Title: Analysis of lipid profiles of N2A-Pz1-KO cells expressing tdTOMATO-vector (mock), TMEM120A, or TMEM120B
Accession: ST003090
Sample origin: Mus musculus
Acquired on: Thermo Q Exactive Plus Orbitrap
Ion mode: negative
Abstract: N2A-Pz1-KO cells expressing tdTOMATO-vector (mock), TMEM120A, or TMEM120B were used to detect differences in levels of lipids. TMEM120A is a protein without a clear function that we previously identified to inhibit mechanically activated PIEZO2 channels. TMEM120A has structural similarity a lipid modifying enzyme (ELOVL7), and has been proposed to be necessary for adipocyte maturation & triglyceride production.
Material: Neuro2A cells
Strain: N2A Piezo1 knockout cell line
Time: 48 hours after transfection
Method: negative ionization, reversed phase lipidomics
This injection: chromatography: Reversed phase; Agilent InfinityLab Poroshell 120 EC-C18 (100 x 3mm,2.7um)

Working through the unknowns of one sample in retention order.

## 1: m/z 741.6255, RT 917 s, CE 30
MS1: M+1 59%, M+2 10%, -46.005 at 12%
59.0137=100 [C2H3O2-], 61.9883=24, 267.2691=6 [C18H35O-], 539.6136=5, 97.0283=5 [C5H5O2-], 680.6799=5, 281.2484=4 [C18H33O2-], 121.0298=4 [C7H5O2-], 252.2645=4, 286.9402=4, 271.7021=4, 182.0229=4
Interpretation: Tentative composition C44H85O8-.

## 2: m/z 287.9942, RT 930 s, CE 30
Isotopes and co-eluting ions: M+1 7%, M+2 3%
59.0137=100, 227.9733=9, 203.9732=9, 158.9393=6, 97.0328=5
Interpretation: Small ions: 59.0137 C2H3O2-. Ranked ion formulas (unconfirmed): C6H11NO8PS- (78% of fragment height). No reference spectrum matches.

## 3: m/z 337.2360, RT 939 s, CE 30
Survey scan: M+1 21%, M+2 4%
255.2331=100 [C16H31O2-], 337.2379=19 [C18H34NaO4- (precursor)], 59.0137=12 [C2H3O2-], 255.2059=4
Interpretation: Tentative composition C18H34NaO4-. This ion alone may not settle the call.

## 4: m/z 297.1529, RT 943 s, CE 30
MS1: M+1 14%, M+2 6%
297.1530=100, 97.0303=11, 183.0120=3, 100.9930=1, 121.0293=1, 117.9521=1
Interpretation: Ranked ion formulas (unconfirmed): C16H25O3S- (74% of fragment height). The first would be C16H26O3S as [M-H]-. If C16H25O3S-: assigned ions: 183.0120 C8H7O3S-, 121.0293 C7H5O2-, 97.0303 C5H5O2-. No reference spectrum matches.

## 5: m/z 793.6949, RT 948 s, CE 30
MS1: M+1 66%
59.0137=100 [C2H3O2-], 97.0320=5, 298.9303=4, 611.9613=4, 91.9261=4, 103.9886=4, 468.7728=4, 538.1277=4, 187.0126=4, 255.2356=4, 74.9365=4
Interpretation: Tentative composition C49H93O7-.

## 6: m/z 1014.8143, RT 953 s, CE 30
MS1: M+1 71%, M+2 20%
477.4674=100 [C32H61O2-], 255.2332=98 [C16H31O2-], 940.7784=35, 449.4359=32 [C30H57O2-], 227.2013=27 [C14H27O2-], 283.2641=15 [C18H35O2-], 281.2487=14 [C18H33O2-], 505.4991=12 [C34H65O2-], 451.4510=10 [C30H59O2-], 97.0314=9, 365.3395=8, 653.5400=8 [C39H73O7-], 224.0691=7 [C7H15NO5P-], 201.7739=7, 309.2763=6, 432.8857=6, 78.9594=6 [O3P-], 328.2122=6 [C17H30NO5-]
Interpretation: Tentative composition C58H113NO10P-.

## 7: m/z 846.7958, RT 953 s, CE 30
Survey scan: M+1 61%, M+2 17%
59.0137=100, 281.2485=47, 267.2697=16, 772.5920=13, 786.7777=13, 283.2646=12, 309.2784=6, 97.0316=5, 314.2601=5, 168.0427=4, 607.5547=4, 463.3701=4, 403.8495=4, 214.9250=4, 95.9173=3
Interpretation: Neutral losses: C2H4O2 to 786.7777. Small ions: 59.0137 C2H3O2-. No confident formula. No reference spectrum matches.

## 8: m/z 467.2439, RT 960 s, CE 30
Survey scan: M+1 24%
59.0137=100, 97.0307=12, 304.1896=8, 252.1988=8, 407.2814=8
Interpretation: Small ions: 97.0307 C5H5O2-, 59.0137 C2H3O2-. No confident formula. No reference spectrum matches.

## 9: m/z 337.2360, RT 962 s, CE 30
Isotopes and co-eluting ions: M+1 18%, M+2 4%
255.2331=100 [C16H31O2-], 337.2373=18 [C18H34NaO4- (precursor)], 59.0137=13 [C2H3O2-]
Interpretation: Tentative composition C18H34NaO4-. This ion alone may not settle the call.

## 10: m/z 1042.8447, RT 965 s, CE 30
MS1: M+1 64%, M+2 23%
505.4996=100 [C34H65O2-], 255.2334=90 [C16H31O2-], 968.8144=41, 477.4673=28 [C32H61O2-], 283.2658=17 [C18H35O2-], 97.0329=12, 281.2491=10 [C18H33O2-], 97.0275=8, 598.5911=7 [C41H76NO-], 225.9931=7, 999.1614=7, 515.2817=7, 118.1124=6, 277.2311=6, 322.2396=6 [C19H32NO3-], 82.0215=5
Interpretation: Likely formula C58H114NO8P ([M+CH3COO]-, ion C60H117NO10P-). Likely class: Glycerophospholipids.

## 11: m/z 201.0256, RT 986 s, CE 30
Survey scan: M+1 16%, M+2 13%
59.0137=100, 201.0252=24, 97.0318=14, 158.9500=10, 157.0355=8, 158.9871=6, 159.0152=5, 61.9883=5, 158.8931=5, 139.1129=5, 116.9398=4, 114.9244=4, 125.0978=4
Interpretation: Ranked ion formulas (unconfirmed): C5H5N4O5- (43% of fragment height). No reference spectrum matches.

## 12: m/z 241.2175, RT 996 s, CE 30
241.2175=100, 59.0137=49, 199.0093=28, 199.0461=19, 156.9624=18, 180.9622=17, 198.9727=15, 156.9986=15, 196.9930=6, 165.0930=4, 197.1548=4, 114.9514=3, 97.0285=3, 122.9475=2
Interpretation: Likely formula C15H30O2 ([M-H]-, ion C15H29O2-). The spectrum may be mixed.

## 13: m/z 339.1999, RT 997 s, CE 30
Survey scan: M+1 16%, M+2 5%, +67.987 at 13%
339.1999=100 [C19H31O3S- (precursor)], 97.0291=6 [C5H5O2-], 183.0120=4 [C8H7O3S-], 203.0852=2, 92.9280=2, 203.0654=1, 163.1124=1 [C11H15O-], 238.8622=1, 257.2399=1, 84.8644=1
Interpretation: Tentative composition C19H31O3S-.
Possible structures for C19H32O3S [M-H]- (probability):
- 4-tridecylbenzenesulfonic acid, CCCCCCCCCCCCCc1ccc(S(=O)(=O)O)cc1 7%
- 4-tridecan-3-ylbenzenesulfonic acid, CCCCCCCCCCC(CC)c1ccc(S(=O)(=O)O)cc1 5%
- other 88%

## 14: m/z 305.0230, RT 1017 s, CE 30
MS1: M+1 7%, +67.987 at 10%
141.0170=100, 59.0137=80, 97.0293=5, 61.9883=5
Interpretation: Likely salt cluster ion: C8H12O8Na3-.

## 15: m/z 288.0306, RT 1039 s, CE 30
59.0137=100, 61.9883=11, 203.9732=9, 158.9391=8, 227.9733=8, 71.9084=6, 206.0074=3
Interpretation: Small ions: 59.0137 C2H3O2-. Ranked ion formulas (unconfirmed): C7H15NO7PS- (79% of fragment height). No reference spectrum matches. The spectrum may be mixed.

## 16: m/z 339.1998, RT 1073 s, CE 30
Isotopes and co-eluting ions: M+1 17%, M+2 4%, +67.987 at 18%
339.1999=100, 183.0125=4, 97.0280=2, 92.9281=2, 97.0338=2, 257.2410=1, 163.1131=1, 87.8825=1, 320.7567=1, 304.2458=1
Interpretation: Tentative composition C19H31O3S-.

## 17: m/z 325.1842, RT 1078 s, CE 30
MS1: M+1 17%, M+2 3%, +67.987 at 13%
325.1843=100 [C18H29O3S- (precursor)], 183.0117=3 [C8H7O3S-], 265.1478=2, 121.0297=1 [C7H5O2-], 97.0311=1, 236.9061=1, 261.2286=1, 59.0135=1 [C2H3O2-]
Interpretation: Likely formula C18H30O3S ([M-H]-, ion C18H29O3S-). Likely class: Benzene and substituted derivatives. This scan alone may not settle the call.
Possible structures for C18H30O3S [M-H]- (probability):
- Dodecylbenzenesulfonic acid, CCCCCCCCCCCCc1ccc(S(=O)(=O)O)cc1 30%
- 4-dodecan-3-ylbenzenesulfonic acid, CCCCCCCCCC(CC)c1ccc(S(=O)(=O)O)cc1 8%
- 2-dodecylbenzenesulfonic acid, CCCCCCCCCCCCc1ccccc1S(=O)(=O)O 8%
- 3-dodecylbenzenesulfonic acid, CCCCCCCCCCCCc1cccc(S(=O)(=O)O)c1 5%
- 4-dodecan-5-ylbenzenesulfonic acid, CCCCCCCC(CCCC)c1ccc(S(=O)(=O)O)cc1 3%
- other 46%

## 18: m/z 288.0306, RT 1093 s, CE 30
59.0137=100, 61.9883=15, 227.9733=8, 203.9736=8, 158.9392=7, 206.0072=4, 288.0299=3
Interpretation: Small ions: 59.0137 C2H3O2-. Ranked ion formulas (unconfirmed): C7H15NO7PS- (82% of fragment height). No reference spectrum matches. The spectrum may be mixed.

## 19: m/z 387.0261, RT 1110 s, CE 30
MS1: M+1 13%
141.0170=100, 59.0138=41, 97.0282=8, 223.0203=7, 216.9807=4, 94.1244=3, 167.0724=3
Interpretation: Likely salt cluster ion: C10H15O10Na4-.

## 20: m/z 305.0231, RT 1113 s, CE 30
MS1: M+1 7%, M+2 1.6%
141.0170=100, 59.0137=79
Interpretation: Likely salt cluster ion: C8H12O8Na3-.

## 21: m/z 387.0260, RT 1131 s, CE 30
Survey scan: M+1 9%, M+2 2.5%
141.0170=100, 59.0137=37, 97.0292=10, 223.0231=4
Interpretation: Likely salt cluster ion: C10H15O10Na4-.

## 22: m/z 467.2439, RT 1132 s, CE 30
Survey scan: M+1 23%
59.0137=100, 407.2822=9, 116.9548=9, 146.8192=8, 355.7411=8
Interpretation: Small ions: 59.0137 C2H3O2-. Ranked ion formulas (unconfirmed): C28H35O6- (46% of fragment height). The first would be C28H36O6 as [M-H]-. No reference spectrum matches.

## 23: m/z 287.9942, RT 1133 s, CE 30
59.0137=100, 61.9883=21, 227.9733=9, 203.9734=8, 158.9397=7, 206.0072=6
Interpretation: Small ions: 59.0137 C2H3O2-. Ranked ion formulas (unconfirmed): C6H11NO8PS- (90% of fragment height). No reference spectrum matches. The spectrum may be mixed.

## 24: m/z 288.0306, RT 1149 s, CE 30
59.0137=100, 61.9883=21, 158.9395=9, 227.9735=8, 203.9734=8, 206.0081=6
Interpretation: Small ions: 59.0137 C2H3O2-. Ranked ion formulas (unconfirmed): C9H10N3O6S- (87% of fragment height); C7H15NO7PS- (85% of fragment height). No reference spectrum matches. The spectrum may be mixed.

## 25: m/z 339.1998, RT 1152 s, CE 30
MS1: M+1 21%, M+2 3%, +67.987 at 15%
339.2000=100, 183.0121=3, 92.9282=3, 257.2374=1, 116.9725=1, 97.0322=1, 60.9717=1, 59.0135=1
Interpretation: Tentative composition C19H31O3S-.
